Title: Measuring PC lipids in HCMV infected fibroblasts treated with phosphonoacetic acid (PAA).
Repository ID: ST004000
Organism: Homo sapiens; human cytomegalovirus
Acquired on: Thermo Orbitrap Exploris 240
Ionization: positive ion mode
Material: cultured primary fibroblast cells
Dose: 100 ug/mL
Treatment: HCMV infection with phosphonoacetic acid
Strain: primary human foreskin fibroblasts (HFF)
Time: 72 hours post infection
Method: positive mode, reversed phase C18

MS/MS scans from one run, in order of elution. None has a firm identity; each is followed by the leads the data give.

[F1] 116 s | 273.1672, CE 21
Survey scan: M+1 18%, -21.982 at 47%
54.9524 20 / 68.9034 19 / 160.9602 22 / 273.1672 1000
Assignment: Tentative composition C12H26NaO5+. This ion alone may not settle the call.

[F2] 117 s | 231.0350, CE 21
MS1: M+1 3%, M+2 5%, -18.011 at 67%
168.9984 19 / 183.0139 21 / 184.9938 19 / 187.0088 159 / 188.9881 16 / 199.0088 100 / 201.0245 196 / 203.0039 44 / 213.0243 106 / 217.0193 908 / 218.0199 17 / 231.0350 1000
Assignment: Reads as metal adduct ion. Estimated probability 0.51.

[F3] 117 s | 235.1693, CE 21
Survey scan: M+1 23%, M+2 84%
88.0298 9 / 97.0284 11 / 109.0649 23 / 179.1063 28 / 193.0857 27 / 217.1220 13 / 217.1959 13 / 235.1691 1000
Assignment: Tentative composition C15H23O2+. Estimated probability 0.86.
Ranked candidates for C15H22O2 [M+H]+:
- 3,5-Ditert-butyl-4-hydroxybenzaldehyde, CC(C)(C)c1cc(C=O)cc(C(C)(C)C)c1O (17%)
- CCCCCCCC(=O)Oc1ccc(C)cc1 (6%)
- not listed (77%)
Peak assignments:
- 235.1691 precursor
- 179.1063 C11H15O2+
- 109.0649 C7H9O+
- 97.0284 C5H5O2+
- 88.0298 C7H4+•

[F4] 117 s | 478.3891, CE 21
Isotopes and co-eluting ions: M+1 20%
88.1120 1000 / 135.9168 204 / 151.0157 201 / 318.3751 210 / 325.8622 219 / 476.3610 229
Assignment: Tentative composition C29H52NO4+.

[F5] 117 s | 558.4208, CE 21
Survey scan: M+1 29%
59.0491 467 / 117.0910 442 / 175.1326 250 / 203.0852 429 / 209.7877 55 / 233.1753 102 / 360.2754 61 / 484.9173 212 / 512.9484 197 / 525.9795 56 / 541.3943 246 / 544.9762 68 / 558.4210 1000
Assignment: [M+NH4]+ of C27H56O10, probably PPG (9), CC(O)COC(C)COC(C)COC(C)COC(C)COC(C)COC(C)COC(C)COC(C)CO. Likely class: Organooxygen compounds. Estimated probability 0.81.
Ranked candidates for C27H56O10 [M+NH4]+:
- PPG (9), CC(O)COC(C)COC(C)COC(C)COC(C)COC(C)COC(C)COC(C)COC(C)CO (81%)
- not listed (19%)
Peak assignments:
- 558.4210 precursor
- 541.3943 C27H57O10+
- 233.1753 C12H25O4+
- 175.1326 C9H19O3+
- 117.0910 C6H13O2+
- 59.0491 C3H7O+

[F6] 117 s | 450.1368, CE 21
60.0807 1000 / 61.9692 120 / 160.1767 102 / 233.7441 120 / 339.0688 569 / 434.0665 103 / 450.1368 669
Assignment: Tentative formulas, best first: C25H24NO5S+ (score 0.77, explains 68%). The first would be C25H23NO5S as [M+H]+. If C25H24NO5S+: fragment formulas: 339.0688 C19H15O4S+, 60.0807 C3H10N+. The spectrum may be mixed.

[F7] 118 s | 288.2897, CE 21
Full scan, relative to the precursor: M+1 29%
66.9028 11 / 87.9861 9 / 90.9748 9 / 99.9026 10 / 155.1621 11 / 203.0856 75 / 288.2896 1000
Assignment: Tentative composition C17H38NO2+.

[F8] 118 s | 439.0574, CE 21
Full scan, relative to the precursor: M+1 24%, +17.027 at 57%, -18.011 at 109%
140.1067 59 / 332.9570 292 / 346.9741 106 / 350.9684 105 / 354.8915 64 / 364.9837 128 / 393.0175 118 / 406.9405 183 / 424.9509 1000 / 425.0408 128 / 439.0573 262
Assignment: Reads as inorganic or metal-containing ion. Estimated probability 0.80.

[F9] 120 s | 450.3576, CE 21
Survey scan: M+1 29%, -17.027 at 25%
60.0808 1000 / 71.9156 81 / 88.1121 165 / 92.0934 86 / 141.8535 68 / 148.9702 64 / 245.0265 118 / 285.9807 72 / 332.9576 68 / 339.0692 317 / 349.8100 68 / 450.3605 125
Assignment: Tentative composition C27H48NO4+. This scan alone may not settle the call. Estimated probability 0.79.
Peak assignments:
- 450.3605 precursor
- 88.1121 C5H14N+
- 60.0808 C3H10N+

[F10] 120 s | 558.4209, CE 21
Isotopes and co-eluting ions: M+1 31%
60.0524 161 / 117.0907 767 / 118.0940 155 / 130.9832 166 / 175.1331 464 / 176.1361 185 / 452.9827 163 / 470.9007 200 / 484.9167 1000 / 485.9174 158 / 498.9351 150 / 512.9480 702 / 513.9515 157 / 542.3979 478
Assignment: Composition C27H60NO10+; not identified further. Much of the strong signal is not assigned to this ion.

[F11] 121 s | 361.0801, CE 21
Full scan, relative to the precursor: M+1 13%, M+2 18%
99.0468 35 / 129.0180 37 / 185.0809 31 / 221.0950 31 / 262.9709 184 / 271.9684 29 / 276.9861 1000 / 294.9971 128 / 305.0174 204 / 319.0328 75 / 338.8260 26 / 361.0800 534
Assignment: Reads as metal adduct ion. Estimated probability 0.65.

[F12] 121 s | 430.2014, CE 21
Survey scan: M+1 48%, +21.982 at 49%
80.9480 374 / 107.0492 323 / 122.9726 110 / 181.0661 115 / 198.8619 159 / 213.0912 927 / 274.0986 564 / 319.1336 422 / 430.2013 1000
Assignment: Tentative composition C27H28NO4+. Estimated probability 0.51.
Peak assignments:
- 430.2013 precursor
- 319.1336 C21H19O3+
- 274.0986 C19H14O2+•
- 213.0912 C14H13O2+
- 107.0492 C7H7O+

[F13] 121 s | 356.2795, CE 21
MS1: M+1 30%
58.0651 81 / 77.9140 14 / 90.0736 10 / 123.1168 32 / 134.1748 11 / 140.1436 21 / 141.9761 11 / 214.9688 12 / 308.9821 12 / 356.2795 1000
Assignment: C20H38NO4+; most likely C20H37NO4 as [M+H]+. No structure assigned. Estimated probability 0.86.
Peak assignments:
- 356.2795 precursor
- 140.1436 C9H18N+
- 123.1168 C9H15+
- 58.0651 C3H8N+

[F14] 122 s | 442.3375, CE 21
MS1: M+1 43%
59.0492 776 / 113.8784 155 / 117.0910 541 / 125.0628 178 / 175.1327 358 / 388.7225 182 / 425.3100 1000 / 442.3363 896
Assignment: Likely PPG (7), CC(O)COC(C)COC(C)COC(C)COC(C)COC(C)COC(C)CO or a close isomer (C21H44O8, [M+NH4]+). Likely class: Organooxygen compounds. Estimated probability 0.74.
Ranked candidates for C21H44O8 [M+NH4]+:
- PPG (7), CC(O)COC(C)COC(C)COC(C)COC(C)COC(C)COC(C)CO (40%)
- CC(O)COCC(C)OCC(C)OCC(C)OCC(C)OCC(C)OCC(C)O (7%)
- OCCCOCCCOCCCOCCCOCCCOCCCOCCCO (6%)
- not listed (47%)
Peak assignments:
- 442.3363 precursor
- 425.3100 C21H45O8+
- 175.1327 C9H19O3+
- 117.0910 C6H13O2+
- 59.0492 C3H7O+

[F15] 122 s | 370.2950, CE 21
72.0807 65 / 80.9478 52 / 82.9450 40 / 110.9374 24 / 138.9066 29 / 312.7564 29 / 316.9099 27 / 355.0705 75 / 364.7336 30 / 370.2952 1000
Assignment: Tentative composition C21H40NO4+. This scan alone may not settle the call.

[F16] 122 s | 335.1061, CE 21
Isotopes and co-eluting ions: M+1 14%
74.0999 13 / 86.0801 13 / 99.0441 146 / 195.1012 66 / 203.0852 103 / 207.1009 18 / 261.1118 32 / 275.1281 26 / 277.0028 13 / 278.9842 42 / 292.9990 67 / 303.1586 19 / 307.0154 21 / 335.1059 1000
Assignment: Tentatively Penicillin G, CC1(C)SC2C(NC(=O)Cc3ccccc3)C(=O)N2C1C(=O)O or a related isomer (C16H18N2O4S, [M+H]+). Estimated probability 0.70.
Ranked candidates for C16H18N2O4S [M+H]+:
- Penicillin G, CC1(C)SC2C(NC(=O)Cc3ccccc3)C(=O)N2C1C(=O)O (70%)
- benzylpenillic acid, CC1(C)SC2C(C(=O)O)N=C(Cc3ccccc3)N2C1C(=O)O (7%)
- benzylpenicillenic acid, CC(C)(S)C(NC=C1N=C(Cc2ccccc2)OC1=O)C(=O)O (6%)
- CC1(C)SC(C2N=C(Cc3ccccc3)OC2=O)NC1C(=O)O (4%)
- not listed (13%)
Peak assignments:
- 335.1059 precursor
- 275.1281 C16H19O4+
- 261.1118 C15H17O4+
- 207.1009 C12H15O3+
- 203.0852 C8H15N2O2S+
- 195.1012 C11H15O3+
- 99.0441 C5H7O2+

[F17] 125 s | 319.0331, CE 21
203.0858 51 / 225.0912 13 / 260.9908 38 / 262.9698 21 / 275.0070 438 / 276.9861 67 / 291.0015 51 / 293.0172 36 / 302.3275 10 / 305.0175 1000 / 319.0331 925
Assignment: Tentative formulas, best first: C8H15O11S+ (score 0.35, explains 86%); C17H10ClF2O2+ (score 0.32, explains 86%); C16H16BrO2+ (score 0.29, explains 97%).

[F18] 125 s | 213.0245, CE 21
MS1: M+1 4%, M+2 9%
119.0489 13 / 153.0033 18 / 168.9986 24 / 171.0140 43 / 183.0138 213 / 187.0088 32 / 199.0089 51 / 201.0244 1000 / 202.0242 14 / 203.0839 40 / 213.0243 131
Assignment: Tentative formulas, best first: C6H13O4S2+ (score 0.41, explains 63%). Neutral losses: CH2O to 183.0138.

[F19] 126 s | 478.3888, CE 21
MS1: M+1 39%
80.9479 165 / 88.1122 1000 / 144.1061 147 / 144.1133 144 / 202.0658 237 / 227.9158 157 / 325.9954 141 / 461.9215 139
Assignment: Tentative composition C29H52NO4+.

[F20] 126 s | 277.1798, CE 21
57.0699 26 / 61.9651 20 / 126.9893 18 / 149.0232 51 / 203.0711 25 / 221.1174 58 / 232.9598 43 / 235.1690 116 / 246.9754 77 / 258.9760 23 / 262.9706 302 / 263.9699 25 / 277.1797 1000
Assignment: Neutral losses: C2H2O to 235.1690. The spectrum may be mixed.

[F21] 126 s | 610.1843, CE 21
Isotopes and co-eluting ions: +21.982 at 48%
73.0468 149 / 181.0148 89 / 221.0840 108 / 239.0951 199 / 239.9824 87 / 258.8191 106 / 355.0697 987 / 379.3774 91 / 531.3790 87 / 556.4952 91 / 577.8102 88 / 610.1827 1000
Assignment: Reads as siloxane background ion. This scan alone may not settle the call. Estimated probability 0.93.

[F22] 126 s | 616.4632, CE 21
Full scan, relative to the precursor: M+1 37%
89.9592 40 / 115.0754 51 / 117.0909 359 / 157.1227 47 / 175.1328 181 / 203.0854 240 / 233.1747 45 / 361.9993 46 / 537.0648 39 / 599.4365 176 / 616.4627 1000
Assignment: [M+NH4]+ of C30H62O11; best candidate, uncertain: PPG (10), CC(O)COC(C)COC(C)COC(C)COC(C)COC(C)COC(C)COC(C)COC(C)COC(C)CO. Estimated probability 0.54.
Ranked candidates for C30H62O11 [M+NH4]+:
- PPG (10), CC(O)COC(C)COC(C)COC(C)COC(C)COC(C)COC(C)COC(C)COC(C)COC(C)CO (54%)
- not listed (46%)
Peak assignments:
- 616.4627 precursor
- 599.4365 C30H63O11+
- 233.1747 C12H25O4+
- 203.0854 C16H11+
- 175.1328 C9H19O3+
- 157.1227 C9H17O2+
- 117.0909 C6H13O2+
- 115.0754 C6H11O2+

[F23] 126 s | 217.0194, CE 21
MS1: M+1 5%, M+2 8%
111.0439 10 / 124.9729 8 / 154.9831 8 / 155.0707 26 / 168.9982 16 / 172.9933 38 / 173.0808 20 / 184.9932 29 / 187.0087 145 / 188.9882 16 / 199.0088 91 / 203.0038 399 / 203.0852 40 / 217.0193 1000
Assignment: Tentative formulas, best first: C7H10N2O2PS+ (score 0.24, explains 72%); C5H13O5S2+ (score 0.18, explains 67%). Neutral losses: H2O to 199.0088, CH2O to 187.0087.

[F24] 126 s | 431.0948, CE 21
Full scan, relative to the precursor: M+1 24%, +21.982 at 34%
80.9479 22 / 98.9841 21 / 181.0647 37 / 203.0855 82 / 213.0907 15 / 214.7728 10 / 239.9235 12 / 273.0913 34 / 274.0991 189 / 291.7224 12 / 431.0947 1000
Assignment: Tentative formulas, best first: C25H19O5S+ (score 0.41, explains 67%).

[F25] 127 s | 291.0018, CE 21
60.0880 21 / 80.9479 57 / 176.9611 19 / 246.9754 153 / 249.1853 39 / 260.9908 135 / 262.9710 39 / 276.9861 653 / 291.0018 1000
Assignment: Reads as inorganic or metal-containing ion. Estimated probability 0.80.

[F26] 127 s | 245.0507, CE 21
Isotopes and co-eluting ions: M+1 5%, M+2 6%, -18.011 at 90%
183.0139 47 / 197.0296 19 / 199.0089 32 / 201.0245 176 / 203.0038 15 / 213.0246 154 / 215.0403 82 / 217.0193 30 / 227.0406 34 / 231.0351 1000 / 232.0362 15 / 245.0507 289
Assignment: Tentative formulas, best first: C9H14N2O2PS+ (score 0.33, explains 96%). Neutral losses: CH4O to 213.0246.

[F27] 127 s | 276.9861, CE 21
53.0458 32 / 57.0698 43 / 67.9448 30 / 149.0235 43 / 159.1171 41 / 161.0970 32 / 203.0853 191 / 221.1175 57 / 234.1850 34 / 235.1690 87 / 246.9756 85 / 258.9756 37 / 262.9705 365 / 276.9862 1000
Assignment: Reads as metal adduct ion. Estimated probability 0.59.

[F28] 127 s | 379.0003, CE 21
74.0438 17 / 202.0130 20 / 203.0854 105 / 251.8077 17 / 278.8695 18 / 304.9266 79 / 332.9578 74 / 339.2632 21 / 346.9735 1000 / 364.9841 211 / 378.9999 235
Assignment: Reads as inorganic or metal-containing ion. Estimated probability 0.80.

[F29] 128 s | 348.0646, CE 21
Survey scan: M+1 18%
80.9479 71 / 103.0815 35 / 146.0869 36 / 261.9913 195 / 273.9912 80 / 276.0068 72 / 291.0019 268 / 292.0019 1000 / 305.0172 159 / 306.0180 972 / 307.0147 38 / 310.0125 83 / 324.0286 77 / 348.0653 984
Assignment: Tentative formulas, best first: C15H14N3O5S+ (score 0.78, explains 60%). The first would be C15H13N3O5S as [M+H]+. If C15H14N3O5S+: fragments: 306.0180 C12H8N3O5S+, 292.0019 C11H6N3O5S+, 276.0068 C11H6N3O4S+. Neutral losses: C3H6 to 306.0180, C4H8 to 292.0019.
